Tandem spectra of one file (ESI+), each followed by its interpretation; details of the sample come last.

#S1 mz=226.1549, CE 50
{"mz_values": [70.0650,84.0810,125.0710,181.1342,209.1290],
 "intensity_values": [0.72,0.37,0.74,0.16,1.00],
 "ion": ["C4H8N+","C5H10N+","C6H9N2O+","C10H17N2O+","C11H17N2O2+"]}
Assignment: C11H20N3O2+; most likely C11H19N3O2 as [M+H]+. No structure assigned. (p = 0.82). It comes off at 13.5 min.
Candidates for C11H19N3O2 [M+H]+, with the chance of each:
- NCCCCC1NC(=O)C2CCCN2C1=O: 30%
- other: 70%

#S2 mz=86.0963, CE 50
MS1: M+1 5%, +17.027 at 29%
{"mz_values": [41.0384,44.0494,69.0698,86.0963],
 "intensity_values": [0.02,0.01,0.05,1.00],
 "ion": ["C3H5+","C2H6N+","C5H9+","C5H12N+ precursor"]}
Assignment: C5H12N+; most likely C5H11N as [M+H]+. No structure assigned. (p = 0.82). It comes off at 13.5 min.
Candidates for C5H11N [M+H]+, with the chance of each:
- Piperidine, C1CCNCC1: 17%
- other: 83%

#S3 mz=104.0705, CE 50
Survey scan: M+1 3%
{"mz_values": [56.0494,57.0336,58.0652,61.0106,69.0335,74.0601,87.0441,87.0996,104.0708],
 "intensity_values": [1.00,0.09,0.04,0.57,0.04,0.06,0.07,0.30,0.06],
 "ion": ["C3H6N+","C3H5O+","","","","C3H8NO+","C4H7O2+","","C4H10NO2+ precursor"]}
Assignment: C4H10NO2+; most likely C4H9NO2 as [M+H]+. No structure assigned. (p = 0.85). It comes off at 13.5 min.
Candidates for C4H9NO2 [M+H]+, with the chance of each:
- (3-aminooxetan-3-yl)methanol, NC1(CO)COC1: 11%
- other: 89%

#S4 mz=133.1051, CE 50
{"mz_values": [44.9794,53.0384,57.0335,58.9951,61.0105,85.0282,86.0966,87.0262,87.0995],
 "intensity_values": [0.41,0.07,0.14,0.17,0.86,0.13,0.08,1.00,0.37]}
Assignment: Composition C6H14NO2+; not identified further. The selected precursor is its M+1 isotope peak. The spectrum may be mixed. It comes off at 13.5 min.

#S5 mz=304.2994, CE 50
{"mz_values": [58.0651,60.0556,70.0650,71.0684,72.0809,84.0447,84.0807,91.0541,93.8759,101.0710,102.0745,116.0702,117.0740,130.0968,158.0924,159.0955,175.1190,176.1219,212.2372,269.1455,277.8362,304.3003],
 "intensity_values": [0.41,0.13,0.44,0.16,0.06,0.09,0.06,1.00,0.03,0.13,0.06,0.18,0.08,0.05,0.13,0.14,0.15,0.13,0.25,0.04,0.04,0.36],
 "ion": ["C3H8N+","","C4H8N+","","C4H10N+","","C5H10N+","C7H7+","","","","","","","","","","","C14H30N+","","","C21H38N+ precursor"]}
Assignment: Composition C21H38N+; not identified further. Class: Benzene and substituted derivatives. A better scan would help confirm this. (p = 0.97) The spectrum may be mixed. It comes off at 13.4 min.

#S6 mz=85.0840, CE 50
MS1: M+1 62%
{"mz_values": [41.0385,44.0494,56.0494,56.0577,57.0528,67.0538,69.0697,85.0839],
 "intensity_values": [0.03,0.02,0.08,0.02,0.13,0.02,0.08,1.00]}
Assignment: Composition C5H10N+; not identified further. The selected precursor is its M+1 isotope peak. It comes off at 13.4 min.

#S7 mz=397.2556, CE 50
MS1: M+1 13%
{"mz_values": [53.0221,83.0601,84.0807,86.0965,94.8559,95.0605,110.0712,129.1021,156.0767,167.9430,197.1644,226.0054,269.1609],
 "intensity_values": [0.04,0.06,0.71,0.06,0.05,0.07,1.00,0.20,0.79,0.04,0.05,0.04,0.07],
 "ion": ["","C4H7N2+","C5H10N+","C5H12N+","","C5H7N2+","C5H8N3+","C6H13N2O+","C6H10N3O2+","","C11H21N2O+","","C12H21N4O3+"]}
Assignment: Tentatively CC(C)CC(NC(=O)C(Cc1cnc[nH]1)NC(=O)C(N)CCCCN)C(=O)O or a related isomer (C18H32N6O4, [M+H]+). Class: Polypeptides. (p = 0.52). It comes off at 13.5 min.

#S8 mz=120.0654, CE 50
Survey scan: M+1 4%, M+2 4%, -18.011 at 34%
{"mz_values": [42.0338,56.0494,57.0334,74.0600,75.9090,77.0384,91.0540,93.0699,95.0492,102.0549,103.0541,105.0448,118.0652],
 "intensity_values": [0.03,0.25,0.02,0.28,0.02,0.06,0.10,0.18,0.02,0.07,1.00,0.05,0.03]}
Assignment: Composition C4H10NO3+; not identified further. It comes off at 13.4 min.

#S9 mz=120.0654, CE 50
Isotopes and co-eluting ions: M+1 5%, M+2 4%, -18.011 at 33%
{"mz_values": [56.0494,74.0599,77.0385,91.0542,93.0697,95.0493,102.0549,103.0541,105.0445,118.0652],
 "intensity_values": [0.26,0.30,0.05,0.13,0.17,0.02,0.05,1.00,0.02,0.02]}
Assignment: Composition C4H10NO3+; not identified further. It comes off at 13.5 min.

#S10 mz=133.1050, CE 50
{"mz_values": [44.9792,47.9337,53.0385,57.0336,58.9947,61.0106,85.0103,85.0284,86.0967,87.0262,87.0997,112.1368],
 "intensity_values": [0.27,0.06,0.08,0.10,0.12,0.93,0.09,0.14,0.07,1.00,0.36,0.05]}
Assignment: Best ion formula, uncertain: C6H14NO2+. The selected precursor is its M+1 isotope peak. The spectrum may be mixed. It comes off at 13.4 min.

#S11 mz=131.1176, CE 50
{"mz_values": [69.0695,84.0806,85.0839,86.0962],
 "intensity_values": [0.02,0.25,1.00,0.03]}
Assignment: C6H15N2O+; most likely C6H14N2O as [M+H]+. No structure assigned. Much of the strong signal is not assigned to this ion. The spectrum may be mixed. It comes off at 13.4 min.

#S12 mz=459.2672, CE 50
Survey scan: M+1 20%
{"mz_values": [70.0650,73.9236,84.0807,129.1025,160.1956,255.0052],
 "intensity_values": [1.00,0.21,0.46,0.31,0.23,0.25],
 "ion": ["C4H8N+","","C5H10N+","C6H13N2O+","",""]}
Assignment: C18H35N8O6+; most likely C18H34N8O6 as [M+H]+. No structure assigned. Class: Polypeptides. A better scan would help confirm this. (p = 0.92). It comes off at 13.4 min.

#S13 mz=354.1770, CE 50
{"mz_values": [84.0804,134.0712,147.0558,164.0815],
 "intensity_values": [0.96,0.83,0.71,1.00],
 "ion": ["C5H10N+","C7H8N3+","C8H7N2O+","C8H10N3O+"]}
Assignment: C15H24N5O5+; most likely C15H23N5O5 as [M+H]+. No structure assigned. (p = 0.72). It comes off at 13.5 min.

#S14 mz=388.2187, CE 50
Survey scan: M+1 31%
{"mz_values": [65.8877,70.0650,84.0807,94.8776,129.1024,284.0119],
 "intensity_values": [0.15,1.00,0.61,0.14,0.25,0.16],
 "ion": ["","C4H8N+","C5H10N+","","C6H13N2O+",""]}
Assignment: Best ion formula, uncertain: C16H30N5O6+. (p = 0.53). It comes off at 13.5 min.

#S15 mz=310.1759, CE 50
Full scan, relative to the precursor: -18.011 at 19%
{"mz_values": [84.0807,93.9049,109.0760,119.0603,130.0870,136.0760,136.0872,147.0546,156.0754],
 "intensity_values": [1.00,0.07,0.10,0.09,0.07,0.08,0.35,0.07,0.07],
 "ion": ["C5H10N+","","C6H9N2+","C7H7N2+","C6H12NO2+","C8H10NO+","C7H10N3+","C8H7N2O+",""]}
Assignment: Tentatively H-Lys-Tyr-OH, NCCCCC(N)C(=O)NC(Cc1ccc(O)cc1)C(=O)O or a related isomer (C15H23N3O4, [M+H]+). (p = 0.67). It comes off at 13.5 min.
Candidates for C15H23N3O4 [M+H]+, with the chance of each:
- H-Lys-Tyr-OH, NCCCCC(N)C(=O)NC(Cc1ccc(O)cc1)C(=O)O: 67%
- other: 33%

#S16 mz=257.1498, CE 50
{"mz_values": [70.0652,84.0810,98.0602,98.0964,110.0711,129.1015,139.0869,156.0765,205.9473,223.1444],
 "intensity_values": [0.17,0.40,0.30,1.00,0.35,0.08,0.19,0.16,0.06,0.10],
 "ion": ["C4H8N+","C5H10N+","C5H8NO+","C6H12N+","","C6H13N2O+","C7H11N2O+","","",""]}
Assignment: C12H21N2O4+; most likely C12H20N2O4 as [M+H]+. No structure assigned. Class: Carboxylic acids and derivatives. (p = 0.71) The spectrum may be mixed. It comes off at 13.5 min.
Candidates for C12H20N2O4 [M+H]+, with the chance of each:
- CCC(C)C(NC(=O)CN1CCCC1=O)C(=O)O: 10%
- CC(C)CC(NC(=O)C1CCCN1C=O)C(=O)O (in silico): 6%
- CCC(C)C(NC(=O)C1CCCN1C=O)C(=O)O (in silico): 5%
- CC(C)CC(NC(=O)CN1CCCC1=O)C(=O)O: 3%
- other: 76%

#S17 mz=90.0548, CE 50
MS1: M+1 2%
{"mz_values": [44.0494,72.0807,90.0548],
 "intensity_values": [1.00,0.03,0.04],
 "ion": ["C2H6N+","","C3H8NO2+ precursor"]}
Assignment: [M+H]+ of C3H7NO2; best candidate, uncertain: Alanine, CC(N)C(=O)O. (p = 0.51). It comes off at 13.5 min.
Candidates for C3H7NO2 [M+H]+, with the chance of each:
- Alanine, CC(N)C(=O)O: 51%
- Sarcosine, CNCC(=O)O: 13%
- other: 36%

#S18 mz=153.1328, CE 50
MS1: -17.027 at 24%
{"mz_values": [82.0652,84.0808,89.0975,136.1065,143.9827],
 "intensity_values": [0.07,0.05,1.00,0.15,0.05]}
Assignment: Mass differences fit NH3 to 136.1065. Formula: undetermined. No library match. It comes off at 13.5 min.

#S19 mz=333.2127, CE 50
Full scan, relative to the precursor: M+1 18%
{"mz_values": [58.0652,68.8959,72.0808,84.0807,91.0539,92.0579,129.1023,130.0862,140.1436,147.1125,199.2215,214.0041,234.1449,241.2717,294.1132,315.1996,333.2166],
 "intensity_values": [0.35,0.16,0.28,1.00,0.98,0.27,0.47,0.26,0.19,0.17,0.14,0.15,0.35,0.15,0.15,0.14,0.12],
 "ion": ["C3H8N+","","C4H10N+","C5H10N+","C7H7+","","C6H13N2O+","C6H12NO2+","C9H18N+","C6H15N2O2+","","","C9H20N3O4+","","","","C14H29N4O5+ precursor"]}
Assignment: Tentatively valylseryllysine, CC(C)C(N)C(=O)NC(CO)C(=O)NC(CCCCN)C(=O)O or a related isomer (C14H28N4O5, [M+H]+). (p = 0.51). It comes off at 13.5 min.
Candidates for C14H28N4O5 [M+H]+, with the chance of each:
- valylseryllysine, CC(C)C(N)C(=O)NC(CO)C(=O)NC(CCCCN)C(=O)O: 29%
- serylvalyllysine, CC(C)C(NC(=O)C(N)CO)C(=O)NC(CCCCN)C(=O)O: 8%
- other: 63%

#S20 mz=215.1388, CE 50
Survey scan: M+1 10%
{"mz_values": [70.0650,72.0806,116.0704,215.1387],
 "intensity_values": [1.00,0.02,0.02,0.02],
 "ion": ["C4H8N+","","","C10H19N2O3+ precursor"]}
Assignment: [M+H]+ of C10H18N2O3; probably H-Pro-Val-OH, CC(C)C(NC(=O)C1CCCN1)C(=O)O or a near isomer. (p = 0.78). It comes off at 13.5 min.
Candidates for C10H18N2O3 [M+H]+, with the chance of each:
- H-Pro-Val-OH, CC(C)C(NC(=O)C1CCCN1)C(=O)O: 78%
- other: 22%

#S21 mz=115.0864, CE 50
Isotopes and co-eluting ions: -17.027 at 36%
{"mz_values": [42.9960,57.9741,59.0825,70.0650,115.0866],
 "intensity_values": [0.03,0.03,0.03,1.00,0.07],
 "ion": ["","","","C4H8N+","C5H11N2O+ precursor"]}
Assignment: C5H11N2O+; most likely C5H10N2O as [M+H]+. No structure assigned. (p = 0.84). It comes off at 13.5 min.
Candidates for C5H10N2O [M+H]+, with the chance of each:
- prolinamide, NC(=O)C1CCCN1: 32%
- 3-aminopiperidin-2-one, NC1CCCNC1=O: 3%
- other: 65%

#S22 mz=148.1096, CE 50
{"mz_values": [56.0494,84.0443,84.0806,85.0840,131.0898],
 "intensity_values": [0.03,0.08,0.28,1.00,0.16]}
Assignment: Small ions: 84.0806 C5H10N+. Often a marker: 84.0806 (lysine or pipecolate immonium); isomers are possible. Formula: undetermined. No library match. The spectrum may be mixed. It comes off at 13.5 min.

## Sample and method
MS platform: Thermo Orbitrap Exploris 240
This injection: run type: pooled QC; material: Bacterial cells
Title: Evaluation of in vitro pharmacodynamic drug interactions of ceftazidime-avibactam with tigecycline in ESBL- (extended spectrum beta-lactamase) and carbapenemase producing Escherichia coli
